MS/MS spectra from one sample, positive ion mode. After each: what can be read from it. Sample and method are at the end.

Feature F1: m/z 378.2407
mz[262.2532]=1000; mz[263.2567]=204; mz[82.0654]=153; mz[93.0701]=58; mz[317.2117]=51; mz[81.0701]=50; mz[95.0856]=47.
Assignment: Ion formula C18H37NO5P+; adduct and structure open. Some main peaks are unassigned, so the spectrum may be mixed. It comes off at 4.4 min.

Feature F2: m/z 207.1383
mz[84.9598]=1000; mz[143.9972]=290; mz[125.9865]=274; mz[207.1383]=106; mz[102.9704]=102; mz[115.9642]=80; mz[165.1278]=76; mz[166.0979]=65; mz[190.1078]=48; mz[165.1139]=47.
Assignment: Ion formula C13H19O2+; adduct and structure open. A better scan would help confirm this. Some main peaks are unassigned, so the spectrum may be mixed. It comes off at 4.2 min.

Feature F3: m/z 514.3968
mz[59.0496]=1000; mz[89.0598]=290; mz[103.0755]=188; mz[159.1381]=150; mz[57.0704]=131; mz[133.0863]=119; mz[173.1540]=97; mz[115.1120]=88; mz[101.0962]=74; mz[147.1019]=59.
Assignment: Tentative composition C25H56NO9+. (p = 0.58). It comes off at 4.6 min.
Assigned peaks: 57.0704 C4H9+; 59.0496 C3H7O+; 89.0598 C4H9O2+; 101.0962 C6H13O+; 103.0755 C5H11O2+; 115.1120 C7H15O+; 133.0863 C6H13O3+; 147.1019 C7H15O3+; 159.1381 C9H19O2+; 173.1540 C10H21O2+

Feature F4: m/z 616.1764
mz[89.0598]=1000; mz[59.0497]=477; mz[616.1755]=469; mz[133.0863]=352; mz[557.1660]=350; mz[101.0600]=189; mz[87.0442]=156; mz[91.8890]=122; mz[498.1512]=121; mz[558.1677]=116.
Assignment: Fragments with one fitting formula: 133.0863 C6H13O3+, 101.0600 C5H9O2+, 89.0598 C4H9O2+, 87.0442 C4H7O2+, 59.0497 C3H7O+. Commonly read as 133.0863 (polyethylene glycol unit), 89.0598 (polyethylene glycol unit), though other structures fit. It comes off at 4.6 min.

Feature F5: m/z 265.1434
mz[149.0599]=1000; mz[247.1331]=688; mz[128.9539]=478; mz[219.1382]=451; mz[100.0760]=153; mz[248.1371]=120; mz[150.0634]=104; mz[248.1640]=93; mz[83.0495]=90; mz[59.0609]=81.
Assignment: Ion formula C15H21O4+; adduct and structure open. A better scan would help confirm this. (p = 0.93). It comes off at 4.3 min.
Assigned peaks: 83.0495 C5H7O+; 149.0599 C9H9O2+; 219.1382 C14H19O2+ (CH2O2 lost); 247.1331 C15H19O3+ (H2O lost)

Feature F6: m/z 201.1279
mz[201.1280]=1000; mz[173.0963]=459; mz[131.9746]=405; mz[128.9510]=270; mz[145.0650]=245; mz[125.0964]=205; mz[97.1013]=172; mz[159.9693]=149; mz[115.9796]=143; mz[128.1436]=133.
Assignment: Precursor loses C2H4 to 173.0963, C4H8 to 145.0650. Fragments with one fitting formula: 128.1436 C8H18N+. It comes off at 4.5 min.

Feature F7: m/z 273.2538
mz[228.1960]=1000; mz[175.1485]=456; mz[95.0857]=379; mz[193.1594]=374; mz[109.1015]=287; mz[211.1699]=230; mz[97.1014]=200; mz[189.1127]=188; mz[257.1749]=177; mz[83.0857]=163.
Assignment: Precursor loses C2H7N to 228.1960. Fragments with one fitting formula: 109.1015 C8H13+, 97.1014 C7H13+, 95.0857 C7H11+, 83.0857 C6H11+. Tentative formulas, best first: C15H33N2O2+ (score 0.11, explains 56%). It comes off at 4.2 min.

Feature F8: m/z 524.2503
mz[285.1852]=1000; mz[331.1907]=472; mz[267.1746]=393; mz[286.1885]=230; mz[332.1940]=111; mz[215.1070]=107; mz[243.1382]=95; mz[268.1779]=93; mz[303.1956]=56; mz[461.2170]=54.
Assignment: Likely formula C26H34O10 ([M+NH4]+, ion C26H38NO10+). Class: Prenol lipids. (p = 0.88). It comes off at 4.2 min.
Assigned peaks: 215.1070 C14H15O2+; 243.1382 C16H19O2+; 267.1746 C19H23O+; 285.1852 C19H25O2+; 303.1956 C19H27O3+; 331.1907 C20H27O4+; 461.2170 C25H33O8+ (CH5NO2 lost)

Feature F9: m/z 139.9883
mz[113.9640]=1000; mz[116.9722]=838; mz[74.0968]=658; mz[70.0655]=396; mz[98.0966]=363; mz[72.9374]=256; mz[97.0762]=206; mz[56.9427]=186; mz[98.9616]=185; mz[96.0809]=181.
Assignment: Reads as inorganic or metal-containing ion. A better scan would help confirm this. (p = 0.78). It comes off at 4.5 min.

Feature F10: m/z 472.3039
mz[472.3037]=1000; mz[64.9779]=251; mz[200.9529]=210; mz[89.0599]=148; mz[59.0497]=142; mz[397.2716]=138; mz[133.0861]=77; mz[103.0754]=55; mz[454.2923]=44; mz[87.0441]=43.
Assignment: Ion formula C26H43NNaO5+; adduct and structure open. It comes off at 4.4 min.

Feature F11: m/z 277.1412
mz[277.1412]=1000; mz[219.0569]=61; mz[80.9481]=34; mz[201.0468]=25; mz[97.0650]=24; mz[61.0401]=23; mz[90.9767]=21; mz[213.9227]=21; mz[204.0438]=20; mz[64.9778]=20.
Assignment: Ion formula C14H22NaO4+; adduct and structure open. Another ion of the same compound would help confirm this. It comes off at 4.2 min.

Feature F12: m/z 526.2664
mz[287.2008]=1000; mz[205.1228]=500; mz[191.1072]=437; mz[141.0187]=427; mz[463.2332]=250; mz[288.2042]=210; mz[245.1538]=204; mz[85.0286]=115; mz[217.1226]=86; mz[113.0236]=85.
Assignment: Likely formula C26H36O10 ([M+NH4]+, ion C26H40NO10+). Class: Prenol lipids. (p = 0.88). It comes off at 4.5 min.
Assigned peaks: 85.0286 C4H5O2+; 113.0236 C5H5O3+; 141.0187 C6H5O4+; 191.1072 C12H15O2+; 205.1228 C13H17O2+; 217.1226 C14H17O2+; 245.1538 C16H21O2+; 287.2008 C19H27O2+; 463.2332 C25H35O8+ (CH5NO2 lost)

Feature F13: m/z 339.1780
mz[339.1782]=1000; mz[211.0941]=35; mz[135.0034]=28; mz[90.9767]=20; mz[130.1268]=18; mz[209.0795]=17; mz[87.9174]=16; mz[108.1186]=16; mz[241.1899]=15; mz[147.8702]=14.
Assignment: Tentative composition C16H28NaO6+. It comes off at 4.6 min.

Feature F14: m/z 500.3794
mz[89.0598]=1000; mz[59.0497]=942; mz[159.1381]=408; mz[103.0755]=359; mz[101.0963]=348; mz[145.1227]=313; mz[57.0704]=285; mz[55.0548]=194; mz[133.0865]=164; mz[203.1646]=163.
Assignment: [M+NH4]+ of C24H50O9; a weak lead is CCCCOCCOCCOCCOCCOCCOCCOCCOCCOCCCC or something close to it. Class: Organooxygen compounds. (p = 0.51). It comes off at 4.3 min.
Ranked candidates for C24H50O9 [M+NH4]+: 0.28 CCCCOCCOCCOCCOCCOCCOCCOCCOCCOCCCC; 0.03 CCCCOCCOCCOCC(C)OCC(C)OCC(C)OCC(C)OCCOCCO (in silico); 0.69 other
Assigned peaks: 55.0548 C4H7+; 57.0704 C4H9+; 59.0497 C3H7O+; 89.0598 C4H9O2+; 101.0963 C6H13O+; 103.0755 C5H11O2+; 133.0865 C6H13O3+; 145.1227 C8H17O2+; 159.1381 C9H19O2+; 203.1646 C11H23O3+

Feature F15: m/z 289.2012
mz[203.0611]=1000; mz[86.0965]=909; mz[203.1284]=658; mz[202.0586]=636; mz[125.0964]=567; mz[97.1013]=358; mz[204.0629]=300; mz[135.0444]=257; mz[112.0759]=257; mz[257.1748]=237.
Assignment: Precursor loses CH4O to 257.1748. Fragments with one fitting formula: 125.0964 C8H13O+, 112.0759 C6H10NO+, 97.1013 C7H13+, 86.0965 C5H12N+. Commonly read as 86.0965 (leucine or isoleucine immonium), though other structures fit. It comes off at 4.6 min.

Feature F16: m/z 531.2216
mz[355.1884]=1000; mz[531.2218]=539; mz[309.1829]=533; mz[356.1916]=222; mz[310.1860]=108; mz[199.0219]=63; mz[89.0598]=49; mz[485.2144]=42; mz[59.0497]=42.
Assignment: Likely formula C26H36O10 ([M+Na]+, ion C26H36NaO10+). (p = 0.90). It comes off at 4.5 min.
Assigned peaks: 59.0497 C3H7O+; 89.0598 C4H9O2+; 199.0219 C6H8NaO6+; 309.1829 C19H26NaO2+; 355.1884 C20H28NaO4+; 485.2144 C25H34NaO8+ (CH2O2 lost); 531.2218 precursor

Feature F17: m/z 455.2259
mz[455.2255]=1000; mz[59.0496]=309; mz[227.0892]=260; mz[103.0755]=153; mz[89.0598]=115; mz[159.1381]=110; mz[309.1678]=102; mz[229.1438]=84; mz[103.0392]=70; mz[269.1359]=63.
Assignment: Precursor loses C6H10O4 to 309.1678. Fragments with one fitting formula: 159.1381 C9H19O2+, 103.0755 C5H11O2+, 103.0392 C4H7O3+, 89.0598 C4H9O2+, 59.0496 C3H7O+. Commonly read as 89.0598 (polyethylene glycol unit), though other structures fit. It comes off at 4.2 min.

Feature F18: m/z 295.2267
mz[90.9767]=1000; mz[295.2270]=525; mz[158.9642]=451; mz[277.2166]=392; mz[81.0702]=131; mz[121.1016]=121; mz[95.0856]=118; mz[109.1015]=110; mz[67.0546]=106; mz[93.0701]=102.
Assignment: Likely formula C18H30O3 ([M+H]+, ion C18H31O3+). It comes off at 4.4 min.

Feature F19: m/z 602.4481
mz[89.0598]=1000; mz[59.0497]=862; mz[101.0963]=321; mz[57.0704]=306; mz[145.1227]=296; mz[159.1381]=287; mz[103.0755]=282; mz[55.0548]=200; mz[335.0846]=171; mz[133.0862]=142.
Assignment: [M+NH4]+ of C29H60O11; a weak lead is CCCCCOCCOCCOCCOCCOCCOCCOCCOCCOCCOCCOCCCC or something close to it. (p = 0.52). It comes off at 4.5 min.
Assigned peaks: 55.0548 C4H7+; 57.0704 C4H9+; 59.0497 C3H7O+; 89.0598 C4H9O2+; 101.0963 C6H13O+; 103.0755 C5H11O2+; 133.0862 C6H13O3+; 145.1227 C8H17O2+; 159.1381 C9H19O2+

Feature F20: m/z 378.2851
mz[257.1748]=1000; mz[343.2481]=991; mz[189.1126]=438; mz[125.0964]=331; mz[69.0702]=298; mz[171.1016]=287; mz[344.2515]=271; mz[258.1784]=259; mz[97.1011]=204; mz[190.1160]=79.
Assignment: Likely formula C19H36O6 ([M+NH4]+, ion C19H40NO6+). (p = 0.99). It comes off at 4.6 min.
Ranked candidates for C19H36O6 [M+NH4]+: 0.19 CC(C)(CO)COC(=O)CCCCCCCC(=O)OCC(C)(C)CO (in silico); 0.04 bis(5-hydroxypentyl) nonanedioate, O=C(CCCCCCCC(=O)OCCCCCO)OCCCCCO; 0.77 other
Assigned peaks: 69.0702 C5H9+; 97.1011 C7H13+; 125.0964 C8H13O+; 171.1016 C9H15O3+; 189.1126 C9H17O4+; 343.2481 C19H35O5+ (H2O + NH3 lost)

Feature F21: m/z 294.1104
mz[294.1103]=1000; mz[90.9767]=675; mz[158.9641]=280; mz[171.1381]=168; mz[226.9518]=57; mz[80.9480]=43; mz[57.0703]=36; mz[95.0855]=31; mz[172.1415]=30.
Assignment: Ion formula C16H17NNaO3+; adduct and structure open. Another ion of the same compound would help confirm this. Some main peaks are unassigned, so the spectrum may be mixed. It comes off at 4.3 min.

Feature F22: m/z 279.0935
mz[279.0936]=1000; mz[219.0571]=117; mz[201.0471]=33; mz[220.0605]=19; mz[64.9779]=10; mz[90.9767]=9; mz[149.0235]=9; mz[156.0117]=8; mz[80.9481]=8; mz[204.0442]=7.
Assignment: Tentative composition C18H16OP+. It comes off at 4.2 min.

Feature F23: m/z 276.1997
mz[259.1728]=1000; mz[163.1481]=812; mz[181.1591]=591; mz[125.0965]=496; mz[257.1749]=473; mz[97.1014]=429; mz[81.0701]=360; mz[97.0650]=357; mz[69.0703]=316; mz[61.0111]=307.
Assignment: Tentative composition C14H30NO2S+. A better scan would help confirm this. (p = 0.73). It comes off at 4.2 min.
Assigned peaks: 61.0111 C2H5S+; 69.0703 C5H9+; 81.0701 C6H9+; 97.0650 C6H9O+; 97.1014 C7H13+; 125.0965 C8H13O+; 163.1481 C12H19+; 181.1591 C12H21O+ (C2H9NOS lost); 259.1728 C14H27O2S+ (NH3 lost)

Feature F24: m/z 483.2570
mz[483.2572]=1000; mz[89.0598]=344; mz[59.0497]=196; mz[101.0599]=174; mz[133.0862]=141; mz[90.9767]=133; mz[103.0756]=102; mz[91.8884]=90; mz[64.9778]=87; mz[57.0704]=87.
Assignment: Likely formula C23H40O9 ([M+Na]+, ion C23H40NaO9+). Another ion of the same compound would help confirm this. (p = 0.86). It comes off at 4.3 min.
Assigned peaks: 57.0704 C4H9+; 59.0497 C3H7O+; 89.0598 C4H9O2+; 101.0599 C5H9O2+; 103.0756 C5H11O2+; 133.0862 C6H13O3+; 483.2572 precursor

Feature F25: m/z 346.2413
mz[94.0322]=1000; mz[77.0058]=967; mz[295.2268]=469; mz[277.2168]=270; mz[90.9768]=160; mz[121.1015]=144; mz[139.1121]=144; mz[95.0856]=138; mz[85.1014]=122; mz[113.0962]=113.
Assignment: Tentative composition C18H36NO3S+. (p = 0.53). It comes off at 4.4 min.
Assigned peaks: 77.0058 C2H5OS+; 85.1014 C6H13+; 94.0322 C2H8NOS+; 95.0856 C7H11+; 113.0962 C7H13O+; 121.1015 C9H13+; 139.1121 C9H15O+; 277.2168 C18H29O2+ (H7NOS lost); 295.2268 C18H31O3+ (H5NS lost)

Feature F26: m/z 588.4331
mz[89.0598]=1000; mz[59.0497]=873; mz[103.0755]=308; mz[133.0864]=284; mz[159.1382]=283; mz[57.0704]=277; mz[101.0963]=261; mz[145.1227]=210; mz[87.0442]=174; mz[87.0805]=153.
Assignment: Likely formula C28H58O11 ([M+NH4]+, ion C28H62NO11+). Class: Organooxygen compounds. (p = 0.80). It comes off at 4.3 min.
Ranked candidates for C28H58O11 [M+NH4]+: 0.22 CCCCOCCOCCOCCOCCOCCOCCOCCOCCOCCOCCOCCCC; 0.78 other
Assigned peaks: 57.0704 C4H9+; 59.0497 C3H7O+; 87.0442 C4H7O2+; 87.0805 C5H11O+; 89.0598 C4H9O2+; 101.0963 C6H13O+; 103.0755 C5H11O2+; 133.0864 C6H13O3+; 145.1227 C8H17O2+; 159.1382 C9H19O2+

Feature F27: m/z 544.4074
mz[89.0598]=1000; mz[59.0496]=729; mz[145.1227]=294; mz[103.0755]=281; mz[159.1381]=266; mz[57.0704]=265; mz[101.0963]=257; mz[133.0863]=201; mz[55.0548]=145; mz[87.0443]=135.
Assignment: Fragments with one fitting formula: 159.1381 C9H19O2+, 145.1227 C8H17O2+, 133.0863 C6H13O3+, 103.0755 C5H11O2+, 101.0963 C6H13O+, 89.0598 C4H9O2+, 87.0443 C4H7O2+, 59.0496 C3H7O+, 57.0704 C4H9+, 55.0548 C4H7+. Commonly read as 133.0863 (polyethylene glycol unit), 89.0598 (polyethylene glycol unit), though other structures fit. It comes off at 4.3 min.

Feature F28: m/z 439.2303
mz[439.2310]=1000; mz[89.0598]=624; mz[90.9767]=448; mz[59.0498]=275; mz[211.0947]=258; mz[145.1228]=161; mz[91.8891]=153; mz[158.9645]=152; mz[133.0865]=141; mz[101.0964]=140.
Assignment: Likely formula C21H36O8 ([M+Na]+, ion C21H36NaO8+). A better scan would help confirm this. (p = 0.90). It comes off at 4.6 min.
Ranked candidates for C21H36O8 [M+Na]+: 0.45 9-[2-(8-carboxyoctanoyloxy)propoxy]-9-oxononanoic acid, CC(COC(=O)CCCCCCCC(=O)O)OC(=O)CCCCCCCC(=O)O; 0.55 other
Assigned peaks: 59.0498 C3H7O+; 89.0598 C4H9O2+; 101.0964 C6H13O+; 133.0865 C6H13O3+; 145.1228 C8H17O2+; 211.0947 C9H16NaO4+; 439.2310 precursor

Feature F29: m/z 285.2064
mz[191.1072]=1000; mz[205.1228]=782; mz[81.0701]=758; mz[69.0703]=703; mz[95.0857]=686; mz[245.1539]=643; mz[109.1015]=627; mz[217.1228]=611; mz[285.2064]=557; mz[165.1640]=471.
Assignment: Tentative composition C16H29O4+. (p = 0.53). It comes off at 4.4 min.
Assigned peaks: 69.0703 C5H9+; 81.0701 C6H9+; 95.0857 C7H11+; 109.1015 C8H13+; 165.1640 C12H21+; 205.1228 C13H17O2+ (C3H12O2 lost); 285.2064 precursor

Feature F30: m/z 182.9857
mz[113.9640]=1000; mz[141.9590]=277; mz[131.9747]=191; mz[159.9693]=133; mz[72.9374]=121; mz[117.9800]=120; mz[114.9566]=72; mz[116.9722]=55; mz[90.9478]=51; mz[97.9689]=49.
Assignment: Reads as inorganic or metal-containing ion. (p = 0.80). It comes off at 4.4 min.

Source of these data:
Species: Homo sapiens
Acquired on: Q Exactive
Study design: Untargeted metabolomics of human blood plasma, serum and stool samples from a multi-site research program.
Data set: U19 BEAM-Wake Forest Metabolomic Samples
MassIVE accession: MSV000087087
